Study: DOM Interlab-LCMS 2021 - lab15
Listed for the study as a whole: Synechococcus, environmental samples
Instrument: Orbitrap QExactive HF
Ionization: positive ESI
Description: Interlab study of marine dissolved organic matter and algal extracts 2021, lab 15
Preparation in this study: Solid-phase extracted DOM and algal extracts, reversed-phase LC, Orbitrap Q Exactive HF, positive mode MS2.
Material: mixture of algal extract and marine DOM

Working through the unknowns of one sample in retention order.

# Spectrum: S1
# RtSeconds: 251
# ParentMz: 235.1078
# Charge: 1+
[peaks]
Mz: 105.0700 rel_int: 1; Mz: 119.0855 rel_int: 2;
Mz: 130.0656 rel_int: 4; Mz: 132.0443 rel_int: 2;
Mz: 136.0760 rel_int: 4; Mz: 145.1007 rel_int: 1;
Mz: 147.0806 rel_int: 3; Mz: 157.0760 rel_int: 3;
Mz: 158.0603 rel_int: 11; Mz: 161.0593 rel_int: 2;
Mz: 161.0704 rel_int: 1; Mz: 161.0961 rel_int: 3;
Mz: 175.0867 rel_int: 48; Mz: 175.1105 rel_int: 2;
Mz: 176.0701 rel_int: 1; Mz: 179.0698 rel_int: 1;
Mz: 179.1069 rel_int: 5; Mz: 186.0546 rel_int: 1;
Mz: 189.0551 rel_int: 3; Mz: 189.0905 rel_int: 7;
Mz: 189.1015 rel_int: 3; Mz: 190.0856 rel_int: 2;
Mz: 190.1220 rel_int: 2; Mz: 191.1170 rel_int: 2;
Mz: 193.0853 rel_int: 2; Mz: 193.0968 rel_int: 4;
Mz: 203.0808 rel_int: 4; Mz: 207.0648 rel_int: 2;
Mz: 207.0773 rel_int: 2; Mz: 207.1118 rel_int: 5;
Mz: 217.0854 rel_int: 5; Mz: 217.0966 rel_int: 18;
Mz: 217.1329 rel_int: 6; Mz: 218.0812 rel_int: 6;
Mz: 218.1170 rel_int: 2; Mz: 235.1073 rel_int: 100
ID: C12H15N2O3+; most likely C12H14N2O3 as [M+H]+. No structure assigned.
Fragment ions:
- m/z 235.1073 C12H15N2O3+ precursor
- m/z 218.0812 C12H12NO3+ (loss of NH3)
- m/z 207.0773 C10H11N2O3+ (loss of C2H4)
- m/z 193.0968 C10H13N2O2+ (loss of C2H2O)
- m/z 189.0551 C11H9O3+ (loss of CH6N2)
- m/z 179.1069 C11H15O2+ (loss of CN2O)
- m/z 175.0867 C10H11N2O+ (loss of C2H4O2)
- m/z 161.0961 C11H13O+ (loss of CH2N2O2)
- m/z 161.0593 C10H9O2+ (loss of C2H6N2O)
- m/z 158.0603 C10H8NO+ (loss of C2H7NO2)
- m/z 157.0760 C10H9N2+ (loss of C2H6O3)
- m/z 147.0806 C10H11O+ (loss of C2H4N2O2)
- m/z 136.0760 C8H10NO+ (loss of C4H5NO2)
- m/z 132.0443 C8H6NO+
- m/z 130.0656 C9H8N+
- m/z 119.0855 C9H11+

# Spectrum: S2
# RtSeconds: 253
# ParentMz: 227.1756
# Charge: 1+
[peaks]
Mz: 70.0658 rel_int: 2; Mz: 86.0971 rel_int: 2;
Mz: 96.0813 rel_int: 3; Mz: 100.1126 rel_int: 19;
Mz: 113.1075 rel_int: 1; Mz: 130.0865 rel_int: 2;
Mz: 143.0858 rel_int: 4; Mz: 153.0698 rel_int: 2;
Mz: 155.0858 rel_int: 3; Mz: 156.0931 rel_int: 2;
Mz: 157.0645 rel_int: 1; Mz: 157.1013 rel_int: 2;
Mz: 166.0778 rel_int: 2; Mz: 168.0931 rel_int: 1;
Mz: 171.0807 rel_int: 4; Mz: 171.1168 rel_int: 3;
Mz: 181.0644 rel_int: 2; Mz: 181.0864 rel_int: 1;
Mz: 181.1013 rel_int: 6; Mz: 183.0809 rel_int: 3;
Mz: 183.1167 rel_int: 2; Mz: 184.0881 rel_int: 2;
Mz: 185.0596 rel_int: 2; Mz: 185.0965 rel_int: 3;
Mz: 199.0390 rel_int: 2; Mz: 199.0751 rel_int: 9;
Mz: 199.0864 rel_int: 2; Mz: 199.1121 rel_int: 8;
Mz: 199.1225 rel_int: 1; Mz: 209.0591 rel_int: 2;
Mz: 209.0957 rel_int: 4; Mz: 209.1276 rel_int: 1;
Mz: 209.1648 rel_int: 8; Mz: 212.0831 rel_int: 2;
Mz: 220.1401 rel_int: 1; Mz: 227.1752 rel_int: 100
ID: Tentative composition C12H23N2O2+.

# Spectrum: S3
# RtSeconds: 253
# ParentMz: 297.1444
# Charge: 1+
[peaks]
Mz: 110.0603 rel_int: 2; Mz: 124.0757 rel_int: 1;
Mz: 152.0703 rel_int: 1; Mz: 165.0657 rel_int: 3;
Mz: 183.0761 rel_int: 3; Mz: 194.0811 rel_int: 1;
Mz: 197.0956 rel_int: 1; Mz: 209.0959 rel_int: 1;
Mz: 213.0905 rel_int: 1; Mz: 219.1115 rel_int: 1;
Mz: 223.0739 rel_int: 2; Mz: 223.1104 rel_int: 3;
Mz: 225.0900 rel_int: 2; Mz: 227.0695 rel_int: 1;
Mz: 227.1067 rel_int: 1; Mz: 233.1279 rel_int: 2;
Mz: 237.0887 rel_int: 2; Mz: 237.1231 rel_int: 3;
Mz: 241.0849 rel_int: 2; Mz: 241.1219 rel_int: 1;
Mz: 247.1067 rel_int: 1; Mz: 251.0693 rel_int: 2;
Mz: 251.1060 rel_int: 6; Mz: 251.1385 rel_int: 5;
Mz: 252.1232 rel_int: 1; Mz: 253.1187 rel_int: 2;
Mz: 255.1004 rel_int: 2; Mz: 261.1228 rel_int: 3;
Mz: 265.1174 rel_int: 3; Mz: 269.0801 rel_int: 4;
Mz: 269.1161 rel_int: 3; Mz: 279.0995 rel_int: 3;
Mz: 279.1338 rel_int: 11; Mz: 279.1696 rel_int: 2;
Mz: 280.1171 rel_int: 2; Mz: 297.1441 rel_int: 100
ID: Tentative composition C14H21N2O5+. A better scan would help confirm this.

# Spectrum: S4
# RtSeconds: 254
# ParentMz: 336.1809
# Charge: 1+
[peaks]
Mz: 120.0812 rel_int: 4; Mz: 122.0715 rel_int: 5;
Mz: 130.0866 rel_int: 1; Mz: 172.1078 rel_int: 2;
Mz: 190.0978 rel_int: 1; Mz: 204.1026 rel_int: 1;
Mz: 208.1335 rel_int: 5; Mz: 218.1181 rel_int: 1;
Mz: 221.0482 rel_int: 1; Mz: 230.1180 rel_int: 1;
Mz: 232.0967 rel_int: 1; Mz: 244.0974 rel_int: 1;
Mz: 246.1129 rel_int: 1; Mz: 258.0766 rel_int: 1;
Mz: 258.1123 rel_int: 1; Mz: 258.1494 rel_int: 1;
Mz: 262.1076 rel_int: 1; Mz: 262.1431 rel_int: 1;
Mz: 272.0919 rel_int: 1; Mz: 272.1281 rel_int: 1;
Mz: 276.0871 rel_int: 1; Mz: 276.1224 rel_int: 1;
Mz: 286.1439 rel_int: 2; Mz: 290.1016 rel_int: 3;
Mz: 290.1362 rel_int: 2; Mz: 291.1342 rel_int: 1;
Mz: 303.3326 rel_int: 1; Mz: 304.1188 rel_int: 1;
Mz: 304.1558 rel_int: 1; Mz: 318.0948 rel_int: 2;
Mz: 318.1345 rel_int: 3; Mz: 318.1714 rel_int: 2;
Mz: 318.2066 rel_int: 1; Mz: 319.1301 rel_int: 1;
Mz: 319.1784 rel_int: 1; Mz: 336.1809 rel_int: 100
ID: Tentative composition C18H26NO5+. A better scan would help confirm this.

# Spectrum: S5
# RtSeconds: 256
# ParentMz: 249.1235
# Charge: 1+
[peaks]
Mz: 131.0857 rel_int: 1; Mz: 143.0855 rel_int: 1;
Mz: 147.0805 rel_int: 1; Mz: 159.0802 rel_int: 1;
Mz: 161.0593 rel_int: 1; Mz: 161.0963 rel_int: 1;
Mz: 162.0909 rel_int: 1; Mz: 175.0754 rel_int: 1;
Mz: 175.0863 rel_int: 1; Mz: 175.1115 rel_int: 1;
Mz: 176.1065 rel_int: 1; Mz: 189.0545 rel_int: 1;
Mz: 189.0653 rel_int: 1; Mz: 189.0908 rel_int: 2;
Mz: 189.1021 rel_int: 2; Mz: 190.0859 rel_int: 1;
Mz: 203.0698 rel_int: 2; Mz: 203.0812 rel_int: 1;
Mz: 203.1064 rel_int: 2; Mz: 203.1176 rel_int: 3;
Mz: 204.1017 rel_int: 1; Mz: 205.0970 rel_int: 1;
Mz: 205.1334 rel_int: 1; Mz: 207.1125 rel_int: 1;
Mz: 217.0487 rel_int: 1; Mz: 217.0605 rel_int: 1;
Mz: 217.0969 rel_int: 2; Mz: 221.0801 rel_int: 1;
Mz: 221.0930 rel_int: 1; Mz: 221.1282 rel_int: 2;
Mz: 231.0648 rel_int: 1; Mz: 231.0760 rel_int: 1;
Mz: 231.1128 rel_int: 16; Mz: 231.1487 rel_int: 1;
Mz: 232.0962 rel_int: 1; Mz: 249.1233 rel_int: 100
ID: C13H17N2O3+; most likely C13H16N2O3 as [M+H]+. No structure assigned.
Fragment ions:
- m/z 249.1233 C13H17N2O3+ precursor
- m/z 231.1128 C13H15N2O2+ (loss of H2O)
- m/z 221.1282 C12H17N2O2+ (loss of CO)
- m/z 221.0930 C11H13N2O3+ (loss of C2H4)
- m/z 217.0969 C12H13N2O2+ (loss of CH4O)
- m/z 205.1334 C12H17N2O+ (loss of CO2)
- m/z 205.0970 C11H13N2O2+ (loss of C2H4O)
- m/z 204.1017 C12H14NO2+ (loss of CH3NO)
- m/z 203.1176 C12H15N2O+ (loss of CH2O2)
- m/z 203.0812 C11H11N2O2+ (loss of C2H6O)
- m/z 190.0859 C11H12NO2+ (loss of C2H5NO)
- m/z 189.1021 C11H13N2O+ (loss of C2H4O2)
- m/z 189.0908 C12H13O2+ (loss of CH4N2O)
- m/z 189.0545 C11H9O3+ (loss of C2H8N2)
- m/z 175.1115 C12H15O+ (loss of CH2N2O2)
- m/z 175.0863 C10H11N2O+ (loss of C3H6O2)
- m/z 175.0754 C11H11O2+ (loss of C2H6N2O)
- m/z 162.0909 C10H12NO+ (loss of C3H5NO2)
- m/z 161.0963 C11H13O+ (loss of C2H4N2O2)
- m/z 161.0593 C10H9O2+ (loss of C3H8N2O)
- m/z 159.0802 C11H11O+ (loss of C2H6N2O2)
- m/z 147.0805 C10H11O+
- m/z 131.0857 C10H11+

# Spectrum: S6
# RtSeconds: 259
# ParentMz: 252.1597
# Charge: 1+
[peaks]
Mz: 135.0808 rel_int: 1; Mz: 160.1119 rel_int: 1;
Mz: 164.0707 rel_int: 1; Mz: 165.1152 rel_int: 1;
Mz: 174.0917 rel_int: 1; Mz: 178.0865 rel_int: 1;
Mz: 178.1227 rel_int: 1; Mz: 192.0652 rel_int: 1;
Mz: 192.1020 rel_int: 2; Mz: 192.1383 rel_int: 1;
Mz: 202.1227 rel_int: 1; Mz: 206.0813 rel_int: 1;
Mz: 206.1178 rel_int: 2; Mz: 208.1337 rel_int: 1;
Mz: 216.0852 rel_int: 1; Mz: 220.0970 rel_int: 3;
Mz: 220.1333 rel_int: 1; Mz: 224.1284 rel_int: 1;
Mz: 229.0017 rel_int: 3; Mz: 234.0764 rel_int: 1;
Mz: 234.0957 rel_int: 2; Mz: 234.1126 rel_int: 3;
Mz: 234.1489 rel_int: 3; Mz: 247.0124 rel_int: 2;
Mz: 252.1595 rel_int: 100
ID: Tentative composition C14H22NO3+.
Fragment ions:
- m/z 252.1595 C14H22NO3+ precursor
- m/z 234.1489 C14H20NO2+ (loss of H2O)
- m/z 224.1284 C12H18NO3+ (loss of C2H4)
- m/z 220.1333 C13H18NO2+ (loss of CH4O)
- m/z 208.1337 C12H18NO2+ (loss of C2H4O)
- m/z 206.1178 C12H16NO2+ (loss of C2H6O)
- m/z 202.1227 C13H16NO+ (loss of CH6O2)
- m/z 192.1383 C12H18NO+ (loss of C2H4O2)
- m/z 192.1020 C11H14NO2+ (loss of C3H8O)
- m/z 178.1227 C11H16NO+ (loss of C3H6O2)
- m/z 178.0865 C10H12NO2+ (loss of C4H10O)
- m/z 174.0917 C11H12NO+ (loss of C3H10O2)
- m/z 165.1152 C10H15NO+•
- m/z 164.0707 C9H10NO2+ (loss of C5H12O)
- m/z 160.1119 C11H14N+ (loss of C3H8O3)
- m/z 135.0808 C9H11O+

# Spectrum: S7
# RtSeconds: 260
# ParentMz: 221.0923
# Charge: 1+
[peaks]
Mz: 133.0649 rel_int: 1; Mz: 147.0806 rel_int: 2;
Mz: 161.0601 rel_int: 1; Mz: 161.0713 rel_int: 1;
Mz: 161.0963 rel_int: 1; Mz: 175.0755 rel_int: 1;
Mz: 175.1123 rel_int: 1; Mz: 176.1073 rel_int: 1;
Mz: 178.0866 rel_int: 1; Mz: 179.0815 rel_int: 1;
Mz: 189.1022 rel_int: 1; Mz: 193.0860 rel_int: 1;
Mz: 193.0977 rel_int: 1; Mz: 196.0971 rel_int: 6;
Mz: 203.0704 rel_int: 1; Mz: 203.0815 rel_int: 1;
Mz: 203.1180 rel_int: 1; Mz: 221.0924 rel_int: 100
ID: Tentative composition C11H13N2O3+.

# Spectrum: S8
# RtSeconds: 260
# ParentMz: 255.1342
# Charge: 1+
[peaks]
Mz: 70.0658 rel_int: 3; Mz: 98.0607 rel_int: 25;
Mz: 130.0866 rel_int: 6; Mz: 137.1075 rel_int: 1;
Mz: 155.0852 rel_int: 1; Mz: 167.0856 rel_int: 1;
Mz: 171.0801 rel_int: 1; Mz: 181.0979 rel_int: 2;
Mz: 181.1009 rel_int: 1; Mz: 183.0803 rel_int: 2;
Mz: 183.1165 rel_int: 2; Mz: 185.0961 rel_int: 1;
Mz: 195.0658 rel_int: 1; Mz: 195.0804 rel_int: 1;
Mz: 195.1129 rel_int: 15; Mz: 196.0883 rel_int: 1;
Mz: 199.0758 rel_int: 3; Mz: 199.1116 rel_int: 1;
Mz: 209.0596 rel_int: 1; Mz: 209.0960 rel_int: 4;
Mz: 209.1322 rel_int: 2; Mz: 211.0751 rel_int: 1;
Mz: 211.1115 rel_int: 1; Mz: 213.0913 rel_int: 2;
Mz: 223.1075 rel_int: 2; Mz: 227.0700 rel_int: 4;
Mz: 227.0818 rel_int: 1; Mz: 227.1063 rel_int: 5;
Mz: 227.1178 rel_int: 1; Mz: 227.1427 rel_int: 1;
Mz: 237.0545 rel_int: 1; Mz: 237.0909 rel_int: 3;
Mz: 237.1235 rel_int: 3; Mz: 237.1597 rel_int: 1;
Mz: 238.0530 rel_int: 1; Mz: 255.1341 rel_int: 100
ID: C12H19N2O4+; most likely C12H18N2O4 as [M+H]+. No structure assigned.
Fragment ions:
- m/z 255.1341 C12H19N2O4+ precursor
- m/z 237.1235 C12H17N2O3+ (loss of H2O)
- m/z 223.1075 C11H15N2O3+ (loss of CH4O)
- m/z 195.1129 C10H15N2O2+ (loss of C2H4O2)
- m/z 181.0979 C9H13N2O2+ (loss of C3H6O2)
- m/z 137.1075 C8H13N2+
- m/z 130.0866 C6H12NO2+
- m/z 98.0607 C5H8NO+
- m/z 70.0658 C4H8N+

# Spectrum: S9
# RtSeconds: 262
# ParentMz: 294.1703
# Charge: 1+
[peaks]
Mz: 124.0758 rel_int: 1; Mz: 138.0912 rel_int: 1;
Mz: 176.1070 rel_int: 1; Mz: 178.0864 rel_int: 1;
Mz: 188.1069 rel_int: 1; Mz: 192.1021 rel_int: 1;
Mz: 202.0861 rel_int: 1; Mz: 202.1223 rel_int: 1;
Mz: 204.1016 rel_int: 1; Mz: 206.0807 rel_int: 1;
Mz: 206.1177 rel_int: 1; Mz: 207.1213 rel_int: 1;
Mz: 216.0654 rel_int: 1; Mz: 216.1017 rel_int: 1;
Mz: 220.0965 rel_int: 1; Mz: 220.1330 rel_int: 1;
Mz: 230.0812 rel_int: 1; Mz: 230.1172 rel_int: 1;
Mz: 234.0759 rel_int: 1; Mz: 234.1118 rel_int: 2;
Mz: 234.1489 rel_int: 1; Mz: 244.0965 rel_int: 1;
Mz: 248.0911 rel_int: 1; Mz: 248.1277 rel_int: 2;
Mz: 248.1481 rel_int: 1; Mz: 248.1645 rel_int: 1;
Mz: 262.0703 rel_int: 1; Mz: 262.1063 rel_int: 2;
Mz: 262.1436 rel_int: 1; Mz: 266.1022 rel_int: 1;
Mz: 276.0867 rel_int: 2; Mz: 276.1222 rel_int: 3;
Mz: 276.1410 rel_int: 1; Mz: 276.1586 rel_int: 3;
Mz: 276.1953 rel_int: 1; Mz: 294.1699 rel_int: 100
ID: Tentative composition C16H24NO4+.

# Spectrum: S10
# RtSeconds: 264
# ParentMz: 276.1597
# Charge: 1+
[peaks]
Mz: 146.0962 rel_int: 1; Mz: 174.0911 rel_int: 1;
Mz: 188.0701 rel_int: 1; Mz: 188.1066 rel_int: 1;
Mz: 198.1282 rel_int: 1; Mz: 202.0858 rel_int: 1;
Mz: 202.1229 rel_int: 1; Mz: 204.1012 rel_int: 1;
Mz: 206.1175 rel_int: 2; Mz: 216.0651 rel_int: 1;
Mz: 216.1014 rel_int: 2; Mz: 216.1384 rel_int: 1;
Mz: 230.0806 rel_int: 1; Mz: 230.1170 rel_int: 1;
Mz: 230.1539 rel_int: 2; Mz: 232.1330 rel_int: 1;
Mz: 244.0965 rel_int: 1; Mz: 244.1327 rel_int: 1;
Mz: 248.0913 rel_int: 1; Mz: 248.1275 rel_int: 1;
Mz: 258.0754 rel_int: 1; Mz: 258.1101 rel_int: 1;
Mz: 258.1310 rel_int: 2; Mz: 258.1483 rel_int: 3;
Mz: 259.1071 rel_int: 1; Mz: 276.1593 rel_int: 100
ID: Tentative composition C16H22NO3+.

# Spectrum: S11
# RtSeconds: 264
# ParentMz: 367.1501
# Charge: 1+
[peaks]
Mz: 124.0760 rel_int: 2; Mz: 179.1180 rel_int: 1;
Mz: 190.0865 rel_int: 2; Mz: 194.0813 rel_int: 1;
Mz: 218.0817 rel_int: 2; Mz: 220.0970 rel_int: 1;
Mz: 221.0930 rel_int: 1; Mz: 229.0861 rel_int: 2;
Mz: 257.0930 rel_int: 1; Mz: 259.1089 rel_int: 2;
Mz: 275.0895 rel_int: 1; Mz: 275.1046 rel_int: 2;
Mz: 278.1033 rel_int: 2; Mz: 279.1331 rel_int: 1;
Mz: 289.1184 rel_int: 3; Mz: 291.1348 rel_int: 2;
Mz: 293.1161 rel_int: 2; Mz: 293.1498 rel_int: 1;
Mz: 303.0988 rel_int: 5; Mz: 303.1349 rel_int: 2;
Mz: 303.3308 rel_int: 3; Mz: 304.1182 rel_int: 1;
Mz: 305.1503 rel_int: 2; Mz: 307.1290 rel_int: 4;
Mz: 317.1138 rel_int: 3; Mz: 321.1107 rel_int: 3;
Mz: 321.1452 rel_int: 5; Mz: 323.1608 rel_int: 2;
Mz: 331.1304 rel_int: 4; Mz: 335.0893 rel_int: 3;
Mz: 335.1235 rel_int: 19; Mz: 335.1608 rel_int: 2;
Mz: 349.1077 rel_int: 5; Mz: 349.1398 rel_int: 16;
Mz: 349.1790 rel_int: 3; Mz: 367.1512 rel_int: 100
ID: Tentative composition C17H23N2O7+. A better scan would help confirm this.
Fragment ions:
- m/z 367.1512 C17H23N2O7+ precursor
- m/z 349.1398 C17H21N2O6+ (loss of H2O)
- m/z 331.1304 C17H19N2O5+ (loss of 2 H2O)
- m/z 323.1608 C16H23N2O5+ (loss of CO2)
- m/z 321.1452 C16H21N2O5+ (loss of CH2O2)
- m/z 317.1138 C16H17N2O5+ (loss of CH6O2)
- m/z 307.1290 C15H19N2O5+ (loss of C2H4O2)
- m/z 305.1503 C16H21N2O4+ (loss of CH2O3)
- m/z 304.1182 C16H18NO5+ (loss of CH5NO2)
- m/z 303.1349 C16H19N2O4+ (loss of CH2O2 + H2O)
- m/z 303.0988 C15H15N2O5+ (loss of C2H8O2)
- m/z 293.1498 C15H21N2O4+ (loss of C2H2O3)
- m/z 291.1348 C15H19N2O4+ (loss of C2H4O3)
- m/z 289.1184 C15H17N2O4+ (loss of C2H6O3)
- m/z 278.1033 C14H16NO5+ (loss of C3H7NO2)
- m/z 259.1089 C14H15N2O3+
- m/z 257.0930 C14H13N2O3+
- m/z 229.0861 C14H13O3+
- m/z 221.0930 C11H13N2O3+
- m/z 220.0970 C12H14NO3+
- m/z 218.0817 C12H12NO3+
- m/z 194.0813 C10H12NO3+
- m/z 190.0865 C11H12NO2+
- m/z 179.1180 C10H15N2O+
- m/z 124.0760 C7H10NO+

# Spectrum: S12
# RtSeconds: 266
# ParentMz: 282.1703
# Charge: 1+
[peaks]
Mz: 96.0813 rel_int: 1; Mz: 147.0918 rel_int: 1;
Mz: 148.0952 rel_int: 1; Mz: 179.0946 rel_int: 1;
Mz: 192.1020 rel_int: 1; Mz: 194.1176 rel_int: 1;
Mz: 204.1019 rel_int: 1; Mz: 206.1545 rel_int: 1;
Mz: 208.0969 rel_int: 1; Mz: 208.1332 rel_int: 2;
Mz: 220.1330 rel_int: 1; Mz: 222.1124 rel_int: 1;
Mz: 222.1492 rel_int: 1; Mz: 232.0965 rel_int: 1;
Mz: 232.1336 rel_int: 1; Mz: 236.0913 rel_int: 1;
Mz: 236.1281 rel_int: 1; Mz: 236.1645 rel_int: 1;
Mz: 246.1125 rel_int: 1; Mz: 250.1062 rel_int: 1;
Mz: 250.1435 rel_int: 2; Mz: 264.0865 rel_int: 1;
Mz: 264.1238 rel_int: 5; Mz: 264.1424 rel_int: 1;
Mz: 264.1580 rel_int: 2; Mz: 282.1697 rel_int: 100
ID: C15H24NO4+; most likely C15H23NO4 as [M+H]+. No structure assigned.
Fragment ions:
- m/z 282.1697 C15H24NO4+ precursor
- m/z 250.1435 C14H20NO3+ (loss of CH4O)
- m/z 236.1645 C14H22NO2+ (loss of CH2O2)
- m/z 236.1281 C13H18NO3+ (loss of C2H6O)
- m/z 232.1336 C14H18NO2+ (loss of CH6O2)
- m/z 222.1492 C13H20NO2+ (loss of C2H4O2)
- m/z 222.1124 C12H16NO3+ (loss of C3H8O)
- m/z 220.1330 C13H18NO2+ (loss of C2H6O2)
- m/z 208.1332 C12H18NO2+ (loss of C3H6O2)
- m/z 208.0969 C11H14NO3+ (loss of C4H10O)
- m/z 206.1545 C13H20NO+ (loss of C2H4O3)
- m/z 204.1019 C12H14NO2+ (loss of C3H10O2)
- m/z 194.1176 C11H16NO2+ (loss of C4H8O2)
- m/z 192.1020 C11H14NO2+ (loss of C4H10O2)
- m/z 179.0946 C10H13NO2+•
- m/z 96.0813 C6H10N+

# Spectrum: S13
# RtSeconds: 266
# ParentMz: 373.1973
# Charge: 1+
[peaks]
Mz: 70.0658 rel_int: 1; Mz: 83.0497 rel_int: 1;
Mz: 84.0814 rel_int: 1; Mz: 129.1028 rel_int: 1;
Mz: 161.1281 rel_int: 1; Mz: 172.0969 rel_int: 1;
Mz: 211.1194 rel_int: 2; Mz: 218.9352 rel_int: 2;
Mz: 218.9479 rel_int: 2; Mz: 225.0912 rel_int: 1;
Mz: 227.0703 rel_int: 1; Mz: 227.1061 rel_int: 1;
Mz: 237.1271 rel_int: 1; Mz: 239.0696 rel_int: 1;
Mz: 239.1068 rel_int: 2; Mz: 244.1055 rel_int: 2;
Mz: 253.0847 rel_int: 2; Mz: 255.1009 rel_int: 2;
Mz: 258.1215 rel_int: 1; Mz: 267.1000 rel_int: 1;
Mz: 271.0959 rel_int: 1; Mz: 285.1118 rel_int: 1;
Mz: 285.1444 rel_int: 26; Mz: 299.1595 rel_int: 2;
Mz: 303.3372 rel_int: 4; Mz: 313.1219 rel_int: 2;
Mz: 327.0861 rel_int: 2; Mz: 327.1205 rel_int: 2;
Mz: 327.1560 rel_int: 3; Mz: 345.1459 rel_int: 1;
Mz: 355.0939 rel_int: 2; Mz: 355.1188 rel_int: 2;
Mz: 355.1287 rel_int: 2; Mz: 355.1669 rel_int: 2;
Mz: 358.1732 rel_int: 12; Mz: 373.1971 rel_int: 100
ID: C17H29N2O7+; most likely C17H28N2O7 as [M+H]+. No structure assigned. A better scan would help confirm this.
Fragment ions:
- m/z 373.1971 C17H29N2O7+ precursor
- m/z 327.1560 C15H23N2O6+ (loss of C2H6O)
- m/z 285.1444 C13H21N2O5+ (loss of C4H8O2)
- m/z 239.1068 C16H15O2+
- m/z 227.0703 C14H11O3+
- m/z 225.0912 C15H13O2+
- m/z 172.0969 C8H14NO3+
- m/z 161.1281 C7H17N2O2+
- m/z 129.1028 C6H13N2O+
- m/z 84.0814 C5H10N+
- m/z 83.0497 C5H7O+
- m/z 70.0658 C4H8N+

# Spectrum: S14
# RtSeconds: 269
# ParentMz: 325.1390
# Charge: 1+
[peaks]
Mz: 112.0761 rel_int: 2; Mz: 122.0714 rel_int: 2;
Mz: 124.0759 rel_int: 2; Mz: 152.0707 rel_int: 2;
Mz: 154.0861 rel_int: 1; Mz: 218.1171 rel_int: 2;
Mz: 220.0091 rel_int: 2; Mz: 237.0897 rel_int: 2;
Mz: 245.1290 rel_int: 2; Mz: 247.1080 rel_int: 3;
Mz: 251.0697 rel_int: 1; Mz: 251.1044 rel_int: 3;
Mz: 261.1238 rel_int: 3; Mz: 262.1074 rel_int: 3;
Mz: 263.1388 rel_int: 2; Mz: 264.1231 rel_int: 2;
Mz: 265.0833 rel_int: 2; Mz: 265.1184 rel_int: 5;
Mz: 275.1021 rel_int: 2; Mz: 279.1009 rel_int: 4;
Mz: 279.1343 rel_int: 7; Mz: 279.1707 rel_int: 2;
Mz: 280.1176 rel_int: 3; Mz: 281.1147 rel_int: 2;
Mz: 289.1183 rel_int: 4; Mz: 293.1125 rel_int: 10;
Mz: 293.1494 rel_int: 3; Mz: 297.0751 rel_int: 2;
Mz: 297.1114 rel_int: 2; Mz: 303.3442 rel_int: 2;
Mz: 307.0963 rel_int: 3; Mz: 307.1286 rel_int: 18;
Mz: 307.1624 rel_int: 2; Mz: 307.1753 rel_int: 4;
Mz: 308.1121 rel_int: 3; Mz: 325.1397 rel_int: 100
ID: C15H21N2O6+; most likely C15H20N2O6 as [M+H]+. No structure assigned.

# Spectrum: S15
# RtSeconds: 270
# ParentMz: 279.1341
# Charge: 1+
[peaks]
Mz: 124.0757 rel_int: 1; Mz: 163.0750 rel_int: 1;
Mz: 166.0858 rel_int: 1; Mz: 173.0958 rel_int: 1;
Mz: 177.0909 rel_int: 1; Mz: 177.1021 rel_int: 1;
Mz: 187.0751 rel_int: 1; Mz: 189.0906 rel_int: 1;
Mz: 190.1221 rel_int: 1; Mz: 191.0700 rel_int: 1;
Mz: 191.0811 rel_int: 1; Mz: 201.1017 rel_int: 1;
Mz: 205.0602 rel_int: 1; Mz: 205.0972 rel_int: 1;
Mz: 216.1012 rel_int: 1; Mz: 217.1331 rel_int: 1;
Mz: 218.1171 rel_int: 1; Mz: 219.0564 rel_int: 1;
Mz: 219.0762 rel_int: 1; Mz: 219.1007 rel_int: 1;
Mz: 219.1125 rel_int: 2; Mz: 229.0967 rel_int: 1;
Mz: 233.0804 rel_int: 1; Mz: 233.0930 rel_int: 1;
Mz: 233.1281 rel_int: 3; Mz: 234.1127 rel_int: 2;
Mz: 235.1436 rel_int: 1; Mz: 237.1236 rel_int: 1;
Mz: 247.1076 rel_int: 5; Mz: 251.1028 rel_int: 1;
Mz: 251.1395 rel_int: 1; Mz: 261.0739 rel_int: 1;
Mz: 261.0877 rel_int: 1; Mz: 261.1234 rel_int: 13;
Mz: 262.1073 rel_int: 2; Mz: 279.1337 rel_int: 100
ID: Tentative composition C14H19N2O4+.
Fragment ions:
- m/z 279.1337 C14H19N2O4+ precursor
- m/z 262.1073 C14H16NO4+ (loss of NH3)
- m/z 261.1234 C14H17N2O3+ (loss of H2O)
- m/z 251.1395 C13H19N2O3+ (loss of CO)
- m/z 251.1028 C12H15N2O4+ (loss of C2H4)
- m/z 247.1076 C13H15N2O3+ (loss of CH4O)
- m/z 237.1236 C12H17N2O3+ (loss of C2H2O)
- m/z 234.1127 C13H16NO3+ (loss of CH3NO)
- m/z 233.1281 C13H17N2O2+ (loss of CH2O2)
- m/z 233.0930 C12H13N2O3+ (loss of C2H6O)
- m/z 219.1125 C12H15N2O2+ (loss of C2H4O2)
- m/z 219.0762 C11H11N2O3+ (loss of C3H8O)
- m/z 205.0972 C11H13N2O2+ (loss of C3H6O2)
- m/z 191.0700 C11H11O3+ (loss of C3H8N2O)
- m/z 189.0906 C12H13O2+ (loss of C2H6N2O2)
- m/z 187.0751 C12H11O2+ (loss of C2H8N2O2)
- m/z 177.1021 C10H13N2O+
- m/z 177.0909 C11H13O2+
- m/z 173.0958 C12H13O+
- m/z 166.0858 C9H12NO2+
- m/z 163.0750 C10H11O2+
- m/z 124.0757 C7H10NO+

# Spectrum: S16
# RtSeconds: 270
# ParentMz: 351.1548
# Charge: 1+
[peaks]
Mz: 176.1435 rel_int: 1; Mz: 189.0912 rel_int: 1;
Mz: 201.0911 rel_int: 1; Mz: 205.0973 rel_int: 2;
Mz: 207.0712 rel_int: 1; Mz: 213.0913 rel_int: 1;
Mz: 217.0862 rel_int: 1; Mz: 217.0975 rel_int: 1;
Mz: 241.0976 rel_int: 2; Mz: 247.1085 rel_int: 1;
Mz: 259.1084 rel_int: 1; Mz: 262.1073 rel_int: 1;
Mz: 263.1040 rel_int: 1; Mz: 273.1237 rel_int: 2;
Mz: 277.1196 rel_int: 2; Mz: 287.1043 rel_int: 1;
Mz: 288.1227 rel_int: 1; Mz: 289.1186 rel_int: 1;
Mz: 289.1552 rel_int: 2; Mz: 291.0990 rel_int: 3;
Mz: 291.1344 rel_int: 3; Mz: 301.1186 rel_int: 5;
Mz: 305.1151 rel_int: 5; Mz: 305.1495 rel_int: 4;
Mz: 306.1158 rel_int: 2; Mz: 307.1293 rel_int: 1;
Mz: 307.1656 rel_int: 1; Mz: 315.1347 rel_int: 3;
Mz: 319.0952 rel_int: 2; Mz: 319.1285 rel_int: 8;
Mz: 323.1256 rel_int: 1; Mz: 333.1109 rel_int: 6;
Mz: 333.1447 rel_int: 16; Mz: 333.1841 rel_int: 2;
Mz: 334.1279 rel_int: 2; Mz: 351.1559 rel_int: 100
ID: Tentative composition C17H23N2O6+.
Fragment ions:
- m/z 351.1559 C17H23N2O6+ precursor
- m/z 333.1447 C17H21N2O5+ (loss of H2O)
- m/z 323.1256 C15H19N2O6+ (loss of C2H4)
- m/z 315.1347 C17H19N2O4+ (loss of 2 H2O)
- m/z 307.1656 C16H23N2O4+ (loss of CO2)
- m/z 307.1293 C15H19N2O5+ (loss of C2H4O)
- m/z 305.1495 C16H21N2O4+ (loss of CH2O2)
- m/z 301.1186 C16H17N2O4+ (loss of CH6O2)
- m/z 291.1344 C15H19N2O4+ (loss of C2H4O2)
- m/z 291.0990 C14H15N2O5+ (loss of C3H8O)
- m/z 289.1552 C16H21N2O3+ (loss of CH2O3)
- m/z 289.1186 C15H17N2O4+ (loss of C2H6O2)
- m/z 287.1043 C15H15N2O4+ (loss of C2H8O2)
- m/z 277.1196 C14H17N2O4+ (loss of C3H6O2)
- m/z 273.1237 C15H17N2O3+ (loss of C2H6O3)
- m/z 263.1040 C13H15N2O4+ (loss of C4H8O2)
- m/z 262.1073 C14H16NO4+ (loss of C3H7NO2)
- m/z 259.1084 C14H15N2O3+ (loss of C3H8O3)
- m/z 247.1085 C13H15N2O3+
- m/z 241.0976 C14H13N2O2+
- m/z 217.0975 C12H13N2O2+
- m/z 217.0862 C13H13O3+
- m/z 213.0913 C14H13O2+
- m/z 205.0973 C11H13N2O2+
- m/z 201.0911 C13H13O2+
- m/z 189.0912 C12H13O2+
- m/z 176.1435 C12H18N+
